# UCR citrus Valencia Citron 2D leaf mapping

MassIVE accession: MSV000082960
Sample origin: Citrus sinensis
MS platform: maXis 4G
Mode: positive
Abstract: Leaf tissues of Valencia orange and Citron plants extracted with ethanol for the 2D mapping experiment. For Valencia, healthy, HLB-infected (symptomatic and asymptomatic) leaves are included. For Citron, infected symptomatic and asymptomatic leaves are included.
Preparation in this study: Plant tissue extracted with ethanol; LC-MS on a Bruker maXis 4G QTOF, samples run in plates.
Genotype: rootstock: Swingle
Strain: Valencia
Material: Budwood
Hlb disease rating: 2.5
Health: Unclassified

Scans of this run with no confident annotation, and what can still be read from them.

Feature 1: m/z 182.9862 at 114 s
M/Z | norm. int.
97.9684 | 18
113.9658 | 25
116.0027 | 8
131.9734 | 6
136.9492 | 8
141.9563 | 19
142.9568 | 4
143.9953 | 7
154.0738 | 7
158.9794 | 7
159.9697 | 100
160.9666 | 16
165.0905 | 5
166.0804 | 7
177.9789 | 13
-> Likely inorganic or metal-containing ion. (p = 0.80)

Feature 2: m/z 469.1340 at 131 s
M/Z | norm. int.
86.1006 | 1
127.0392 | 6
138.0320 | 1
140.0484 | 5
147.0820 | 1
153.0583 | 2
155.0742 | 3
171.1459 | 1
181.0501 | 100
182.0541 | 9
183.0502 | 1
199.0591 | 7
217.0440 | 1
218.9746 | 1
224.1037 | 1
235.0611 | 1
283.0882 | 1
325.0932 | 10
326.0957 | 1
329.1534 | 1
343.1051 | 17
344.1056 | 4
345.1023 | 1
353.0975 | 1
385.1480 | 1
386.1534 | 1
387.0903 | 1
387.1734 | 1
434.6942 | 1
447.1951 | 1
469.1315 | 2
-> Tentatively COc1cc(C(=O)OCC2OC(Oc3cc(O)cc(O)c3)C(O)C(O)C2O)cc(OC)c1O or a related isomer (C21H24O12, [M+H]+). Class: Tannins. (p = 0.52).
Structure candidates for C21H24O12 [M+H]+, most likely first: COc1cc(C(=O)OCC2OC(Oc3cc(O)cc(O)c3)C(O)C(O)C2O)cc(OC)c1O, p=0.26 | COc1cc(C(=O)OCC2OC(Oc3c(C)occc3=O)C(O)C(O)C2O)cc(OC)c1O (in silico), p=0.04 | something else, p=0.70
Peak assignments: m/z 127.0392 C6H7O3+ | m/z 181.0501 C9H9O4+ | m/z 199.0591 C9H11O5+ | m/z 325.0932 C15H17O8+ (loss of C6H8O4) | m/z 343.1051 C15H19O9+ (loss of C6H6O3) | m/z 469.1315 C21H25O12+ (precursor)

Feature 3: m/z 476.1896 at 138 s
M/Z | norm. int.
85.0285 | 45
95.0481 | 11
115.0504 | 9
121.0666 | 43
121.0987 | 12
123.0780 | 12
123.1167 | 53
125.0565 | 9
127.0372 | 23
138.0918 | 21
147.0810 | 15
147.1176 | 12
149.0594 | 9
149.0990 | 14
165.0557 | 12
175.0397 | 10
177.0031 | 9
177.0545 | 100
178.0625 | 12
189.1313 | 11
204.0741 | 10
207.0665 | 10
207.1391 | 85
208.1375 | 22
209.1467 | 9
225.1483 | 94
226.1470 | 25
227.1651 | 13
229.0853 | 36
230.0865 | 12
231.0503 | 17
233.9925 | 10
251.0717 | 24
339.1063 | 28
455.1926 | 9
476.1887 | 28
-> Fragments with one fitting formula: 147.1176 C11H15+, 85.0285 C4H5O2+. No formula scored well. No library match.

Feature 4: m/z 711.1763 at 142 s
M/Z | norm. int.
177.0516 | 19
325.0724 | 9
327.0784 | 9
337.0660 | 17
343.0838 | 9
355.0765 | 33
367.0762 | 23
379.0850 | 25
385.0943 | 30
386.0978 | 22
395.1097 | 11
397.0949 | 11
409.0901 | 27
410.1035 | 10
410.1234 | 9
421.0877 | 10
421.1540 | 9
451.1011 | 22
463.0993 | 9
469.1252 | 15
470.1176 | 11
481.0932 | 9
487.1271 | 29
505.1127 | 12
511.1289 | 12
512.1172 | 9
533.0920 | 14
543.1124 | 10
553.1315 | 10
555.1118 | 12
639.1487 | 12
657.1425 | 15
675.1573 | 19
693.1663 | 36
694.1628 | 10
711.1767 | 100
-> Best ion formula, uncertain: C31H35O19+. (p = 0.75).
Peak assignments: m/z 325.0724 C18H13O6+ | m/z 343.0838 C18H15O7+ | m/z 379.0850 C14H19O12+ | m/z 395.1097 C22H19O7+ | m/z 409.0901 C22H17O8+ | m/z 451.1011 C24H19O9+ | m/z 469.1252 C28H21O7+ | m/z 511.1289 C19H27O16+ | m/z 533.0920 C24H21O14+ (loss of C7H14O5) | m/z 543.1124 C26H23O13+ (loss of C5H12O6) | m/z 553.1315 C28H25O12+ (loss of C3H10O7) | m/z 657.1425 C31H29O16+ (loss of 3 H2O) | m/z 675.1573 C31H31O17+ (loss of 2 H2O) | m/z 693.1663 C31H33O18+ (loss of H2O) | m/z 711.1767 C31H35O19+ (precursor)

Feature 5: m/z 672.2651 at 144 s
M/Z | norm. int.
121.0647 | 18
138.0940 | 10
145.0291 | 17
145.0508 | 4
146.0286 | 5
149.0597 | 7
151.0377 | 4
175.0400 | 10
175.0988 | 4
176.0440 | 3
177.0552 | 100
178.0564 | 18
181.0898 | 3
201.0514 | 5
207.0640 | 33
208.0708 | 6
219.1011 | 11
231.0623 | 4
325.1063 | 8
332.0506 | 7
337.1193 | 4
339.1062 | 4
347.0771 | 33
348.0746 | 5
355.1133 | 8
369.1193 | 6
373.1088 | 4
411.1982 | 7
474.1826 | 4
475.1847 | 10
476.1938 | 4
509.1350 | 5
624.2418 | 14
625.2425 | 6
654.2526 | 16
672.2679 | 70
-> Mass differences fit H2O to 654.2526. No formula scored well. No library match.

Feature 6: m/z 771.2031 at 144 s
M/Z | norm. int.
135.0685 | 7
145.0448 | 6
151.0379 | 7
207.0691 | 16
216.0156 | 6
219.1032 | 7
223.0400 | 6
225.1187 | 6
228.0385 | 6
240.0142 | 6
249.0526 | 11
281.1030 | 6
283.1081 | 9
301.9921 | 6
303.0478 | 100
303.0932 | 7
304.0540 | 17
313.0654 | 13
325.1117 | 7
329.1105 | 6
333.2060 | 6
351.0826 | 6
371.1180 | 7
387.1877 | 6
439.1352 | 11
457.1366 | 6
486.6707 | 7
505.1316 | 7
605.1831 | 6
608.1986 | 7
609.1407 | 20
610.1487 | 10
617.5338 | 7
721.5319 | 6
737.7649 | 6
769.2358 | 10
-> Ion C33H39O21+, likely [M+H]+ of C33H38O21; structure open. A better scan would help confirm this. (p = 0.70).
Peak assignments: m/z 151.0379 C8H7O3+ | m/z 219.1032 C13H15O3+ | m/z 249.0526 C16H9O3+ | m/z 281.1030 C14H17O6+ | m/z 303.0478 C15H11O7+ | m/z 303.0932 C9H19O11+ | m/z 325.1117 C12H21O10+ | m/z 329.1105 C11H21O11+ | m/z 333.2060 C20H29O4+ | m/z 371.1180 C13H23O12+ | m/z 439.1352 C24H23O8+ | m/z 505.1316 C24H25O12+ | m/z 605.1831 C29H33O14+ (loss of C4H6O7) | m/z 609.1407 C27H29O16+ (loss of C6H10O5)

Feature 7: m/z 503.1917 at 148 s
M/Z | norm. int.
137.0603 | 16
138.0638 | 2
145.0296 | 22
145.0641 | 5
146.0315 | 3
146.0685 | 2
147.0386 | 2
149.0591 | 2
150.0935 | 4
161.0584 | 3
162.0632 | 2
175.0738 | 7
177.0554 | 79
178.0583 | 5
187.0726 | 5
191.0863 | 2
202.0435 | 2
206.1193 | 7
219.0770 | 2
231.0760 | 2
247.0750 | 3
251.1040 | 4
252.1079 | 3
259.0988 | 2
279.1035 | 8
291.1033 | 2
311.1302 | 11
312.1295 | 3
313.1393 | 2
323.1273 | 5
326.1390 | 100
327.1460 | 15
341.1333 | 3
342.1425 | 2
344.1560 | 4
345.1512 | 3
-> Best ion formula, uncertain: C26H31O10+. (p = 0.67).
Peak assignments: m/z 137.0603 C8H9O2+ | m/z 145.0296 C9H5O2+ | m/z 145.0641 C10H9O+ | m/z 177.0554 C10H9O3+ | m/z 279.1035 C18H15O3+ | m/z 311.1302 C19H19O4+ (loss of C7H12O6) | m/z 323.1273 C20H19O4+ (loss of C6H12O6) | m/z 327.1460 C16H23O7+ (loss of C10H8O3)

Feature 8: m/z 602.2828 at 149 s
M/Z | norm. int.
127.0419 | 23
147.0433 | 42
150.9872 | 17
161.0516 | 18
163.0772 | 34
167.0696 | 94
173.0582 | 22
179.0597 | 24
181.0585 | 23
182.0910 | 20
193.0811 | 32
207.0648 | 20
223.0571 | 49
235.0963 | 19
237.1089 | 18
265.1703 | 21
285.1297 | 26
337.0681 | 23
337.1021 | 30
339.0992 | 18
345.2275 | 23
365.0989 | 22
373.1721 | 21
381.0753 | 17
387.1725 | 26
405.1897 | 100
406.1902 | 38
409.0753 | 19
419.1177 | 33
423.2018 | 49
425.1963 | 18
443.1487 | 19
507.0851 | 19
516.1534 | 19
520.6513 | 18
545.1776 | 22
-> Best ion formula, uncertain: C28H44NO13+. (p = 0.60).
Peak assignments: m/z 147.0433 C9H7O2+ | m/z 150.9872 C3H3O7+ | m/z 167.0696 C9H11O3+ | m/z 173.0582 C11H9O2+ | m/z 207.0648 C11H11O4+ | m/z 235.0963 C13H15O4+ | m/z 285.1297 C21H17O+ | m/z 345.2275 C18H33O6+ | m/z 373.1721 C14H29O11+ | m/z 405.1897 C22H29O7+ (loss of C6H15NO6) | m/z 419.1177 C17H23O12+ (loss of C11H21NO) | m/z 423.2018 C22H31O8+ (loss of C6H13NO5) | m/z 425.1963 C25H29O6+ (loss of C3H15NO7)

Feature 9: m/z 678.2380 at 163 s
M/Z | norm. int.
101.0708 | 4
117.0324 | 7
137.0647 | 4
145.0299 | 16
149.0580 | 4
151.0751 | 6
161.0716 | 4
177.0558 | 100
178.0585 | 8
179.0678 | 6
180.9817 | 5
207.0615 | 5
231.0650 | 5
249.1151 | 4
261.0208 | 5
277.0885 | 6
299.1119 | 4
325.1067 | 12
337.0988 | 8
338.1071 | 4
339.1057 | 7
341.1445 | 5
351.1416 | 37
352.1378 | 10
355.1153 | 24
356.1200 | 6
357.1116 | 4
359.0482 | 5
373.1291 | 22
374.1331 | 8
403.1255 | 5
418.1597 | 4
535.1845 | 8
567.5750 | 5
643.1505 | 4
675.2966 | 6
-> Best ion formula, uncertain: C32H40NO15+. (p = 0.60).
Peak assignments: m/z 117.0324 C8H5O+ | m/z 145.0299 C9H5O2+ | m/z 151.0751 C9H11O2+ | m/z 177.0558 C10H9O3+ | m/z 231.0650 C13H11O4+ | m/z 299.1119 C14H19O7+ | m/z 325.1067 C19H17O5+ | m/z 338.1071 C12H20NO10+ | m/z 339.1057 C16H19O8+ | m/z 341.1445 C13H25O10+ | m/z 351.1416 C18H23O7+ | m/z 352.1378 C17H22NO7+ | m/z 355.1153 C20H19O6+ | m/z 357.1116 C23H17O4+ | m/z 373.1291 C20H21O7+ | m/z 403.1255 C17H23O11+

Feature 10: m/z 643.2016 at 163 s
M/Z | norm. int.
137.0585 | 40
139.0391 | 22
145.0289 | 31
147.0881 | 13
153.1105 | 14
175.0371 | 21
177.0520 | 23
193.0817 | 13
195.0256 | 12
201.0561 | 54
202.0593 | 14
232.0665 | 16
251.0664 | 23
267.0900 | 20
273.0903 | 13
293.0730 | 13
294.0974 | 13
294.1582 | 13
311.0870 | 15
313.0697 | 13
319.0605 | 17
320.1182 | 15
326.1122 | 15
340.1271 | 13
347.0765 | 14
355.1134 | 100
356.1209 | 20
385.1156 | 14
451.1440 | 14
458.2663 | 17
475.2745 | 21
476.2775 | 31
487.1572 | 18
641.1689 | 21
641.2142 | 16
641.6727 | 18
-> [M+Na]+ of C30H36O14; probably COc1cc(C2Oc3c(OC)cc(C=CC(=O)OCC4OC(OC(C)(C)C(=O)O)C(O)C(O)C4O)cc3C2CO)ccc1O or a near isomer. Class: 2-arylbenzofuran flavonoids. This ion alone may not settle the call. (p = 0.77).
Peak assignments: m/z 139.0391 C7H7O3+ | m/z 145.0289 C9H5O2+ | m/z 175.0371 C8H8NaO3+ | m/z 177.0520 C8H10NaO3+ | m/z 195.0256 C7H8NaO5+ | m/z 201.0561 C12H9O3+ | m/z 251.0664 C14H12NaO3+ | m/z 293.0730 C7H17O12+ | m/z 355.1134 C18H20NaO6+ | m/z 385.1156 C17H21O10+

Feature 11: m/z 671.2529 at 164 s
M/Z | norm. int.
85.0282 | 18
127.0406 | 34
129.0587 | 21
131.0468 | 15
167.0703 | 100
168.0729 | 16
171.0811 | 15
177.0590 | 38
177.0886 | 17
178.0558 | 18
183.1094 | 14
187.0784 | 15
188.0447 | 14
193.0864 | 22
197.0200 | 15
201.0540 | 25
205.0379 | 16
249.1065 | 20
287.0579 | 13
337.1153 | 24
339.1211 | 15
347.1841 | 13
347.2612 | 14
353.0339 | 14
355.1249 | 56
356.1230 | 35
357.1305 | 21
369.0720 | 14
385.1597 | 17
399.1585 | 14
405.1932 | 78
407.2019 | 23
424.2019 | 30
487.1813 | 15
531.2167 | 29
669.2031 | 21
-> Best ion formula, uncertain: C31H43O16+. A better scan would help confirm this. (p = 0.78).
Peak assignments: m/z 85.0282 C4H5O2+ | m/z 167.0703 C9H11O3+ | m/z 171.0811 C12H11O+ | m/z 193.0864 C11H13O3+ | m/z 201.0540 C12H9O3+ | m/z 337.1153 C13H21O10+ | m/z 339.1211 C20H19O5+ | m/z 347.1841 C20H27O5+ | m/z 347.2612 C22H35O3+ | m/z 353.0339 C11H13O13+ | m/z 355.1249 C13H23O11+ | m/z 487.1813 C22H31O12+ (loss of C9H12O4)

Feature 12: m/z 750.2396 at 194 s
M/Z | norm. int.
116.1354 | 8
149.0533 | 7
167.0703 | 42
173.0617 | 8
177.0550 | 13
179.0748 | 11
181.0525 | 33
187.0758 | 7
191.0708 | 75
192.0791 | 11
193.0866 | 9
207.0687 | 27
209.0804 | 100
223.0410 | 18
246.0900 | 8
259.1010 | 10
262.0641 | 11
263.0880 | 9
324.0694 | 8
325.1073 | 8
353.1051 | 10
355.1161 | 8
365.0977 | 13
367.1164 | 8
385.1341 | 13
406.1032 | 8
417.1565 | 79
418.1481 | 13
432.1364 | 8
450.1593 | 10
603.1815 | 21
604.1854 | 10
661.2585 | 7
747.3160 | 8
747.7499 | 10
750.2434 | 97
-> Ranked ion formulas (unconfirmed): C38H40NO15+ (score 0.15, explains 93%). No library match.

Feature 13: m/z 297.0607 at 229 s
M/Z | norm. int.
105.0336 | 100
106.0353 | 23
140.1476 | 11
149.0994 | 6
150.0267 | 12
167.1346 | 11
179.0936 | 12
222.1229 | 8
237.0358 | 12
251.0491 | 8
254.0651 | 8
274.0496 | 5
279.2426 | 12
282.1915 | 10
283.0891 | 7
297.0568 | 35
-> Best ion formula, uncertain: C13H13O8+. Possibly formed in the source. (p = 0.65).
Peak assignments: m/z 105.0336 C7H5O+ (loss of C6H8O7)

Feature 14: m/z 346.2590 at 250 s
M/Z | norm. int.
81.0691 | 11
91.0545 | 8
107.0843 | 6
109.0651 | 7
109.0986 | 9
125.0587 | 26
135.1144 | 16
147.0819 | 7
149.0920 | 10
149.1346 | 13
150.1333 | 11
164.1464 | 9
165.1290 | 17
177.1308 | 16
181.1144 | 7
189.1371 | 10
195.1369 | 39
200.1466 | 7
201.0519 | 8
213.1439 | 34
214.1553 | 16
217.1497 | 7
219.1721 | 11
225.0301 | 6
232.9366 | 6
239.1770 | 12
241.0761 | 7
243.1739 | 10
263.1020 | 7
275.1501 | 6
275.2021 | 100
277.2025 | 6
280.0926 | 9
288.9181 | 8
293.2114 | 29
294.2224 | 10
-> Ion C18H36NO5+, likely [M+NH4]+ of C18H32O5; structure open. (p = 0.81).
Peak assignments: m/z 81.0691 C6H9+ | m/z 91.0545 C7H7+ | m/z 107.0843 C8H11+ | m/z 109.0651 C7H9O+ | m/z 125.0587 C7H9O2+ | m/z 147.0819 C10H11O+ (loss of C8H25NO4) | m/z 165.1290 C11H17O+ (loss of C7H19NO4) | m/z 243.1739 C17H23O+ (loss of CH13NO4) | m/z 275.2021 C18H27O2+ (loss of H9NO3) | m/z 277.2025 C14H29O5+ (loss of C4H7N) | m/z 293.2114 C18H29O3+ (loss of 2 H2O + NH3)

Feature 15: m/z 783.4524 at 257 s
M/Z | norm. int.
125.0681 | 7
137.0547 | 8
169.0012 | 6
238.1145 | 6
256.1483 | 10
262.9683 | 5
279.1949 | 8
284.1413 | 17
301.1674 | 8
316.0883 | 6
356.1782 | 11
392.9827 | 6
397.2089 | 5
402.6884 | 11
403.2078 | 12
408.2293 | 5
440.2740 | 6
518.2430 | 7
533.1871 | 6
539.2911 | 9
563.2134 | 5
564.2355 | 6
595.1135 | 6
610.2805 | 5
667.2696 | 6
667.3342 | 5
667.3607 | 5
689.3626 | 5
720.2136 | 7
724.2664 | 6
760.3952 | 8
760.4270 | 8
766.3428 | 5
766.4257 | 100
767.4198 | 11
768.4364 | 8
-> Best ion formula, uncertain: C38H59N10O8+. This ion alone may not settle the call. (p = 0.76).
Peak assignments: m/z 137.0547 C3H9N2O4+ | m/z 533.1871 C20H25N10O8+ | m/z 564.2355 C30H34N3O8+ | m/z 667.3342 C31H43N10O7+ (loss of C7H16O) | m/z 667.3607 C33H47N8O7+ (loss of C5H12N2O) | m/z 766.4257 C38H56N9O8+ (loss of NH3) | m/z 767.4198 C37H55N10O8+ (loss of CH4)

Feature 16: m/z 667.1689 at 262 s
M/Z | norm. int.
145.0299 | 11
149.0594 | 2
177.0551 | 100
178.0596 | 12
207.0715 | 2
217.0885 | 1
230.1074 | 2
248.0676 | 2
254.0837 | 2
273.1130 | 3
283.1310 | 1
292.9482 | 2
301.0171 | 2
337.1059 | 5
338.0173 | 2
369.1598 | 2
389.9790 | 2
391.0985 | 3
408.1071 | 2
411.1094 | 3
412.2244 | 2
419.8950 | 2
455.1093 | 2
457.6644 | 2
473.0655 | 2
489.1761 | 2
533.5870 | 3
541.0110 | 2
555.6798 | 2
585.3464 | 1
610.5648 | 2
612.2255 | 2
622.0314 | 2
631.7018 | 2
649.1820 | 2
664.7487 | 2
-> Best ion formula, uncertain: C33H31O15+. (p = 0.60).
Peak assignments: m/z 145.0299 C9H5O2+ | m/z 177.0551 C10H9O3+ | m/z 337.1059 C20H17O5+
